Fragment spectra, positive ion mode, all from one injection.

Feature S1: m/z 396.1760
pk 110.0707 0.055 (C5H8N3+); pk 113.0704 0.072 (C5H9N2O+); pk 120.0795 1.000; pk 121.0826 0.106; pk 136.0751 0.150 (C8H10NO+); pk 159.0722 0.064; pk 159.1109 0.068 (C7H15N2O2+); pk 249.1227 0.064 (C13H17N2O3+)
Annotation: Likely formula C18H25N3O7 ([M+H]+, ion C18H26N3O7+). This scan alone may not settle the call. Confidence 0.93. tR 1.4 min.
Chance of each structure for C18H25N3O7 [M+H]+: Phe-Glu-Thr, CC(O)C(NC(=O)C(CCC(=O)O)NC(=O)C(N)Cc1ccccc1)C(=O)O 6%; Glu-Phe-Thr, CC(O)C(NC(=O)C(Cc1ccccc1)NC(=O)C(N)CCC(=O)O)C(=O)O 4%; not listed 90%

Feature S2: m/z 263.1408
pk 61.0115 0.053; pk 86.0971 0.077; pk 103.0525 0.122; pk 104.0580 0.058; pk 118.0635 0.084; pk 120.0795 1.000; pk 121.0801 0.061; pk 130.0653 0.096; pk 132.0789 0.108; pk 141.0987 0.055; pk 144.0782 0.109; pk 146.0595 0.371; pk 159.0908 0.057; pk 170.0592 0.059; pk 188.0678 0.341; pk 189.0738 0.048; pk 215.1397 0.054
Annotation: Not annotated. tR 1.7 min.

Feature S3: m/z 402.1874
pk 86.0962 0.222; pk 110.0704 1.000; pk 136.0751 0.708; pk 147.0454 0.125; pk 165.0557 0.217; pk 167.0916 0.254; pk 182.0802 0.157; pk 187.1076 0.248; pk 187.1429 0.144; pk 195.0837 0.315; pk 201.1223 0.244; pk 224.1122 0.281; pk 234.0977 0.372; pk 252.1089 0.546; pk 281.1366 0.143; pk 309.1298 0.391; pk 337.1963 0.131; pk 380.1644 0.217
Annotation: Small ions: 136.0751 C8H10NO+, 110.0704 C5H8N3+, 86.0962 C5H12N+. Often a marker: 136.0751 (tyrosine immonium), 110.0704 (histidine immonium), 86.0962 (leucine or isoleucine immonium); isomers are possible. tR 1.8 min.

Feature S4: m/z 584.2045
pk 118.0306 0.067 (C4H8NOS+); pk 147.0567 0.360; pk 149.0726 0.165 (C5H13N2OS+); pk 177.0309 0.134; pk 181.0455 0.088 (C5H13N2OS2+); pk 231.0415 0.281; pk 288.0627 0.077; pk 293.0975 0.073; pk 325.1000 1.000; pk 326.1012 0.147; pk 327.0973 0.082; pk 379.1076 0.129; pk 436.1338 0.079; pk 437.1515 0.146; pk 454.1429 0.255 (C20H28N3O5S2+); pk 455.1418 0.078 (C15H27N4O10S+); pk 566.1926 0.138 (C21H36N5O9S2+); pk 584.2054 0.068 (C21H38N5O10S2+ (precursor))
Annotation: Tentative composition C21H38N5O10S2+. Confidence 0.52. tR 1.8 min.

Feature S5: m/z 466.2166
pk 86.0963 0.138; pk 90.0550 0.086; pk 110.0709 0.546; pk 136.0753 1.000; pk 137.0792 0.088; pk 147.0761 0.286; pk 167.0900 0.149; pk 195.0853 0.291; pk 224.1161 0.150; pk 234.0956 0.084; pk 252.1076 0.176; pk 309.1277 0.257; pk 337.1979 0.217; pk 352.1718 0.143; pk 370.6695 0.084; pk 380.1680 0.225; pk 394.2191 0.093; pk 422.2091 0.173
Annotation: Small ions: 136.0753 C8H10NO+, 90.0550 C3H8NO2+, 86.0963 C5H12N+. Often a marker: 136.0753 (tyrosine immonium); isomers are possible. tR 2.2 min.

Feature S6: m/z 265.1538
pk 72.0811 0.308 (C4H10N+); pk 84.0817 0.030; pk 103.0534 0.072 (C8H7+); pk 110.0682 0.063; pk 120.0794 1.000; pk 121.0819 0.088; pk 131.0467 0.045; pk 166.0850 0.160 (C9H12NO2+)
Annotation: Likely formula C14H20N2O3 ([M+H]+, ion C14H21N2O3+). Confidence 1.00. tR 2.2 min.
Chance of each structure for C14H20N2O3 [M+H]+: Valylphenylalanine, CC(C)C(N)C(=O)NC(Cc1ccccc1)C(=O)O 10%; not listed 90%

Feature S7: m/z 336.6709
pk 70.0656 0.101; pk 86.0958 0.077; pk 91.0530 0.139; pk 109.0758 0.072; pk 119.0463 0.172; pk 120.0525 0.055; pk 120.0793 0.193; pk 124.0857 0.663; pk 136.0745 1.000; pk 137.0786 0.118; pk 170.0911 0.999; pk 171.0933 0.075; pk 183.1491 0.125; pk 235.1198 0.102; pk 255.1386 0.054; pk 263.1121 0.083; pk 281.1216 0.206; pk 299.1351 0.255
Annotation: Small ions: 124.0857 C6H10N3+, 109.0758 C6H9N2+, 91.0530 C7H7+, 86.0958 C5H12N+, 70.0656 C4H8N+. tR 2.2 min.

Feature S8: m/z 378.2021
pk 70.0649 0.278 (C4H8N+); pk 110.0688 0.058; pk 120.0790 0.102; pk 136.0732 0.142; pk 165.0564 0.083; pk 169.1287 0.100; pk 182.0816 0.073; pk 229.1196 0.051; pk 233.0930 0.061; pk 233.1282 0.070 (C13H17N2O2+); pk 279.1317 1.000 (C14H19N2O4+); pk 280.1340 0.180
Annotation: [M+H]+ of C19H27N3O5; a weak lead is Val-Pro-Tyr, CC(C)C(N)C(=O)N1CCCC1C(=O)NC(Cc1ccc(O)cc1)C(=O)O or something close to it. Confidence 0.68. tR 2.2 min.
Chance of each structure for C19H27N3O5 [M+H]+: Val-Pro-Tyr, CC(C)C(N)C(=O)N1CCCC1C(=O)NC(Cc1ccc(O)cc1)C(=O)O 68%; not listed 32%

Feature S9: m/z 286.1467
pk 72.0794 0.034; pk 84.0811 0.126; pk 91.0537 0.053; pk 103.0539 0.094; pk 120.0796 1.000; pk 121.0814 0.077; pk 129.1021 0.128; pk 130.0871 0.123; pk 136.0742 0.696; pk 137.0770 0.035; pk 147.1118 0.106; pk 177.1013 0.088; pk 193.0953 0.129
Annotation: Small ions: 147.1118 C6H15N2O2+, 129.1021 C6H13N2O+, 91.0537 C7H7+. Candidate ion formulas, none certain: C14H24NO3S+, score 0.46. tR 2.3 min.

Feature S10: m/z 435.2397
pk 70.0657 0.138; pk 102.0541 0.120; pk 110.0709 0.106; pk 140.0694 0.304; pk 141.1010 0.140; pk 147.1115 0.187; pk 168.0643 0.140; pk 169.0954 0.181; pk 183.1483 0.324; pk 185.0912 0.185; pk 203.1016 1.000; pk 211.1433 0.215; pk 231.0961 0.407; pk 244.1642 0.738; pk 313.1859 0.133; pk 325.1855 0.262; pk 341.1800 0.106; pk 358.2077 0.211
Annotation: Probably not a sample metabolite as such: magnesium adduct ion, MgC15H38N3O8Na+. Confidence 0.59. tR 2.3 min.

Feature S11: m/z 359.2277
pk 84.0451 0.147; pk 86.0966 0.236 (C5H12N+); pk 101.0714 0.083; pk 110.0692 0.063; pk 127.0841 0.078; pk 129.0637 0.149; pk 129.0990 0.078; pk 132.1009 0.099 (C6H14NO2+); pk 138.0895 0.351 (C8H12NO+); pk 155.0777 0.075; pk 155.1166 0.200 (C8H15N2O+); pk 171.1120 0.220 (C8H15N2O2+); pk 182.1275 0.533 (C9H16N3O+); pk 183.1116 1.000 (C9H15N2O2+); pk 184.1148 0.132; pk 200.1385 0.257 (C9H18N3O2+); pk 210.1252 0.096 (C15H16N+); pk 341.2162 0.085 (C16H29N4O4+)
Annotation: [M+H]+ of C16H30N4O5; a weak lead is Gln-Val-Leu, CC(C)CC(NC(=O)C(NC(=O)C(N)CCC(N)=O)C(C)C)C(=O)O or something close to it. Confidence 0.52. tR 2.3 min.
Chance of each structure for C16H30N4O5 [M+H]+: Gln-Val-Leu, CC(C)CC(NC(=O)C(NC(=O)C(N)CCC(N)=O)C(C)C)C(=O)O 37%; Gln-Val-Ile, CCC(C)C(NC(=O)C(NC(=O)C(N)CCC(N)=O)C(C)C)C(=O)O 11%; not listed 52%

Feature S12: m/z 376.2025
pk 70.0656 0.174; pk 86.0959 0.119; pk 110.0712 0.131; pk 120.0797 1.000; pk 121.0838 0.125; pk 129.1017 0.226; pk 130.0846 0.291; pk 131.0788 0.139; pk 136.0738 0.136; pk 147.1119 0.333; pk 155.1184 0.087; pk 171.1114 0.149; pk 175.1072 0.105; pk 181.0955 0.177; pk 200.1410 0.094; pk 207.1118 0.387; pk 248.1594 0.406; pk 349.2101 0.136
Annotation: Small ions: 147.1119 C6H15N2O2+, 129.1017 C6H13N2O+, 86.0959 C5H12N+. tR 2.3 min.

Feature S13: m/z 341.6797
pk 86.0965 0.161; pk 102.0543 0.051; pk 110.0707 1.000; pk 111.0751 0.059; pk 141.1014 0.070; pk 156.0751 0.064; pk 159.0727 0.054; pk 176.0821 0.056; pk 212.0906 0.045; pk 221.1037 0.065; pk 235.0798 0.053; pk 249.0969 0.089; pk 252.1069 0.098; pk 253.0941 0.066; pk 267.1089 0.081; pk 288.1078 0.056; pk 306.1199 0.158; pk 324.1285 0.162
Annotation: Small ions: 141.1014 C7H13N2O+, 102.0543 C4H8NO2+, 86.0965 C5H12N+. Often a marker: 86.0965 (leucine or isoleucine immonium); isomers are possible. tR 2.4 min.

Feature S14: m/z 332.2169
pk 72.0811 0.078 (C4H10N+); pk 74.0606 0.059; pk 84.0445 0.031; pk 86.0967 0.084 (C5H12N+); pk 101.0701 0.117 (C4H9N2O+); pk 110.0701 0.038; pk 110.0957 0.054 (C7H12N+); pk 128.1054 0.224 (C7H14NO+); pk 129.1018 0.085 (C6H13N2O+); pk 142.1219 0.041 (C8H16NO+); pk 146.0574 0.068; pk 173.1274 1.000 (C8H17N2O2+); pk 174.1306 0.070; pk 187.1423 0.247 (C9H19N2O2+); pk 188.0682 0.111; pk 201.1219 0.038
Annotation: Likely formula C15H29N3O5 ([M+H]+, ion C15H30N3O5+). Confidence 0.99. tR 2.4 min.
Chance of each structure for C15H29N3O5 [M+H]+: Thr-Val-Ile, CCC(C)C(NC(=O)C(NC(=O)C(N)C(C)O)C(C)C)C(=O)O 19%; Thr-Val-Leu, CC(C)CC(NC(=O)C(NC(=O)C(N)C(C)O)C(C)C)C(=O)O 17%; not listed 64%

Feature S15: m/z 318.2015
pk 70.0655 0.046 (C4H8N+); pk 72.0817 0.102; pk 86.0967 0.433 (C5H12N+); pk 87.0540 0.054 (C3H7N2O+); pk 110.0715 0.088; pk 114.0909 0.165 (C6H12NO+); pk 120.0802 0.098; pk 128.1060 0.039; pk 129.1018 0.041 (C6H13N2O+); pk 136.0751 0.040; pk 159.1117 1.000 (C7H15N2O2+); pk 160.1165 0.080; pk 173.1270 0.374 (C8H17N2O2+); pk 175.1152 0.035; pk 187.1046 0.049; pk 199.1812 0.046; pk 203.1398 0.038; pk 231.1717 0.035
Annotation: [M+H]+ of C14H27N3O5; a weak lead is Ser-Val-Leu, CC(C)CC(NC(=O)C(NC(=O)C(N)CO)C(C)C)C(=O)O or something close to it. Confidence 0.51. tR 2.4 min.
Chance of each structure for C14H27N3O5 [M+H]+: Ser-Val-Ile, CCC(C)C(NC(=O)C(NC(=O)C(N)CO)C(C)C)C(=O)O 20%; Ser-Val-Leu, CC(C)CC(NC(=O)C(NC(=O)C(N)CO)C(C)C)C(=O)O 15%; Ser-Leu-Val, CC(C)CC(NC(=O)C(N)CO)C(=O)NC(C(=O)O)C(C)C 7%; not listed 58%

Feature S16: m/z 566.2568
pk 84.0441 0.153 (C4H6NO+); pk 102.0540 0.239 (C4H8NO2+); pk 110.0706 0.235 (C5H8N3+); pk 136.0742 0.359 (C8H10NO+); pk 155.0803 0.106 (C7H11N2O2+); pk 167.0911 0.111; pk 173.0902 0.126 (C7H13N2O3+); pk 195.0854 0.142; pk 201.0853 1.000 (C8H13N2O4+); pk 252.1085 0.143; pk 309.1312 0.108; pk 337.1986 0.286; pk 365.1916 0.125; pk 380.1677 0.141 (C19H26NO7+); pk 422.2137 0.206; pk 465.2555 0.142 (C22H35N5O6+•); pk 493.2508 0.235 (C23H35N5O7+•); pk 509.2109 0.120 (C22H31N5O9+•)
Annotation: Tentative composition C24H36N7O9+. Confidence 0.58. tR 2.5 min.

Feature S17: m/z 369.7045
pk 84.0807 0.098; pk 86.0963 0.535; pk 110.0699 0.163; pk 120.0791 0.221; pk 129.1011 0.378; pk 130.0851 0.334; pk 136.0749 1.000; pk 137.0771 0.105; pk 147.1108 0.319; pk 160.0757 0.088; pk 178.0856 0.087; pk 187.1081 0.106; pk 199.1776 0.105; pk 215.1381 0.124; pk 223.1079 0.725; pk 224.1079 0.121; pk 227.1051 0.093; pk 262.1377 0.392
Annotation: Small ions: 136.0749 C8H10NO+, 110.0699 C5H8N3+, 86.0963 C5H12N+, 84.0807 C5H10N+. Often a marker: 136.0749 (tyrosine immonium), 110.0699 (histidine immonium), 86.0963 (leucine or isoleucine immonium); isomers are possible. tR 2.5 min.

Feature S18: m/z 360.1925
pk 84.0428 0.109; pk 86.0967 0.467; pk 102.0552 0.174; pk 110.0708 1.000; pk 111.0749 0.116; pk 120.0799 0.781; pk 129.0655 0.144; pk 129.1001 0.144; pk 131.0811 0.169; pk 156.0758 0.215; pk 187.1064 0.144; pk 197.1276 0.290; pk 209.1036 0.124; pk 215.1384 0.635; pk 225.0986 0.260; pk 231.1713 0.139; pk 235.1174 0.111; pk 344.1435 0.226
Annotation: Small ions: 102.0552 C4H8NO2+, 86.0967 C5H12N+. Often a marker: 86.0967 (leucine or isoleucine immonium); isomers are possible. tR 2.5 min.

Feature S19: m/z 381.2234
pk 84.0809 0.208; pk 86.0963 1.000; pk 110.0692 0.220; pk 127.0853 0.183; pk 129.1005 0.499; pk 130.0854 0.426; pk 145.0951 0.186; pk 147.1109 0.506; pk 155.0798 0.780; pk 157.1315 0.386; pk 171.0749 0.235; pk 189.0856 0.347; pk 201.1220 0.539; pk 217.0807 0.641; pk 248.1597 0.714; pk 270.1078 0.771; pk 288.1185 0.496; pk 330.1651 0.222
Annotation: Small ions: 171.0749 C7H11N2O3+, 86.0963 C5H12N+, 84.0809 C5H10N+. Often a marker: 86.0963 (leucine or isoleucine immonium), 84.0809 (lysine or pipecolate immonium); isomers are possible. tR 2.5 min.

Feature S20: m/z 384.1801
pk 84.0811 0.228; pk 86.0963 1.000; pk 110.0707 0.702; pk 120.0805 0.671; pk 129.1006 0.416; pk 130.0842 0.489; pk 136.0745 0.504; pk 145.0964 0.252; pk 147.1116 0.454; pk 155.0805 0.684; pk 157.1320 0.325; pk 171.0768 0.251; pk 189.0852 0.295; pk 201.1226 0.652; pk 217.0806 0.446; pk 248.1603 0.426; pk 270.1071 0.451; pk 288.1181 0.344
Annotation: Small ions: 147.1116 C6H15N2O2+, 145.0964 C6H13N2O2+, 86.0963 C5H12N+, 84.0811 C5H10N+. Often a marker: 86.0963 (leucine or isoleucine immonium), 84.0811 (lysine or pipecolate immonium); isomers are possible. tR 2.5 min.

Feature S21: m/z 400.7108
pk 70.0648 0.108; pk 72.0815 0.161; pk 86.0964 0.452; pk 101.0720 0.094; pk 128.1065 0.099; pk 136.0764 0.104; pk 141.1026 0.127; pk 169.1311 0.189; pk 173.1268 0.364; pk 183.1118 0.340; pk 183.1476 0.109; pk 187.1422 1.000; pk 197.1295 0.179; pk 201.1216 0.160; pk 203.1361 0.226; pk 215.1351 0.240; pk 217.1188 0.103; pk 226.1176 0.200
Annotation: Small ions: 128.1065 C7H14NO+, 86.0964 C5H12N+, 70.0648 C4H8N+. Often a marker: 86.0964 (leucine or isoleucine immonium); isomers are possible. tR 2.5 min.

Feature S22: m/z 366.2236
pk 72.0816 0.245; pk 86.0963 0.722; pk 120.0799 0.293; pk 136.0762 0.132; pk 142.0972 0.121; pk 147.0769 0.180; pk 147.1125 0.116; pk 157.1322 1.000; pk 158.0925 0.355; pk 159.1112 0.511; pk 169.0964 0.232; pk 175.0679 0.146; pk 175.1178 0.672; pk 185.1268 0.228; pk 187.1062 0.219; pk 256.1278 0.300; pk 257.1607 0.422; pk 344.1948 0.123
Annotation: Small ions: 86.0963 C5H12N+. Often a marker: 86.0963 (leucine or isoleucine immonium); isomers are possible. tR 2.6 min.

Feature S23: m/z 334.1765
pk 70.0661 0.393; pk 84.0834 0.066; pk 86.0960 0.557 (C5H12N+); pk 110.0710 0.198 (C5H8N3+); pk 120.0793 0.307; pk 129.1002 0.104; pk 130.0833 0.087; pk 136.0750 0.077 (C8H10NO+); pk 141.1018 0.387 (C7H13N2O+); pk 147.1124 0.110 (C6H15N2O2+); pk 150.0583 0.291; pk 157.1296 0.130; pk 166.0591 0.065 (C7H8N3O2+); pk 169.0968 0.108 (C8H13N2O2+); pk 175.1163 0.092; pk 178.1396 0.063; pk 263.1372 1.000 (C14H19N2O3+); pk 264.1421 0.146
Annotation: [M+H]+ of C17H23N3O4; a weak lead is Ala-Pro-Phe, CC(N)C(=O)N1CCCC1C(=O)NC(Cc1ccccc1)C(=O)O or something close to it. Confidence 0.67. tR 2.6 min.
Chance of each structure for C17H23N3O4 [M+H]+: Ala-Pro-Phe, CC(N)C(=O)N1CCCC1C(=O)NC(Cc1ccccc1)C(=O)O 67%; not listed 33%

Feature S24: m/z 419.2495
pk 72.0814 0.455; pk 86.0964 0.215 (C5H12N+); pk 110.0708 0.119 (C5H8N3+); pk 116.0701 0.913 (C5H10NO2+); pk 120.0803 0.101; pk 129.1019 0.126 (C6H13N2O+); pk 143.0797 0.417 (C6H11N2O2+); pk 155.1164 0.117 (C8H15N2O+); pk 161.0909 0.923 (C6H13N2O3+); pk 171.0757 1.000 (C7H11N2O3+); pk 172.0782 0.124; pk 173.1274 0.542 (C8H17N2O2+); pk 183.1122 0.147 (C9H15N2O2+); pk 189.0853 0.492 (C7H13N2O4+); pk 201.1225 0.156 (C9H17N2O3+); pk 231.1688 0.475 (C11H23N2O3+); pk 242.1492 0.175 (C11H20N3O3+); pk 270.1436 0.295 (C12H20N3O4+)
Annotation: [M+H]+ of C18H34N4O7; a weak lead is CC(C)CC(NC(=O)C(NC(=O)C(NC(=O)C(N)CO)C(C)O)C(C)C)C(=O)O or something close to it. Confidence 0.51. tR 2.6 min.
Chance of each structure for C18H34N4O7 [M+H]+: CC(C)CC(NC(=O)C(NC(=O)C(NC(=O)C(N)CO)C(C)O)C(C)C)C(=O)O 22%; CCC(C)C(NC(=O)C(NC(=O)C(NC(=O)C(N)CO)C(C)O)C(C)C)C(=O)O (in silico) 4%; not listed 74%

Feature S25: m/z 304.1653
pk 86.0963 0.050 (C5H12N+); pk 110.0688 0.040; pk 116.0708 0.046 (C5H10NO2+); pk 120.0815 0.042; pk 130.0644 0.200 (C9H8N+); pk 132.0795 0.369 (C9H10N+); pk 133.0843 0.047; pk 142.0644 0.096 (C10H8N+); pk 144.0789 0.368 (C10H10N+); pk 146.0577 0.069; pk 159.0905 1.000 (C10H11N2+); pk 160.0937 0.147; pk 170.0586 0.153 (C11H8NO+); pk 173.1262 0.073; pk 175.1176 0.037; pk 188.0702 0.216 (C11H10NO2+); pk 201.1219 0.060 (C9H17N2O3+); pk 287.1360 0.033
Annotation: Likely tryptophylvaline, CC(C)C(NC(=O)C(N)Cc1c[nH]c2ccccc12)C(=O)O or a close isomer (C16H21N3O3, [M+H]+). Likely class: Carboxylic acids and derivatives. Confidence 0.71. tR 2.6 min.
Chance of each structure for C16H21N3O3 [M+H]+: tryptophylvaline, CC(C)C(NC(=O)C(N)Cc1c[nH]c2ccccc12)C(=O)O 71%; not listed 29%

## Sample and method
Organism: Mus musculus
Mass spectrometer: impact
Preparation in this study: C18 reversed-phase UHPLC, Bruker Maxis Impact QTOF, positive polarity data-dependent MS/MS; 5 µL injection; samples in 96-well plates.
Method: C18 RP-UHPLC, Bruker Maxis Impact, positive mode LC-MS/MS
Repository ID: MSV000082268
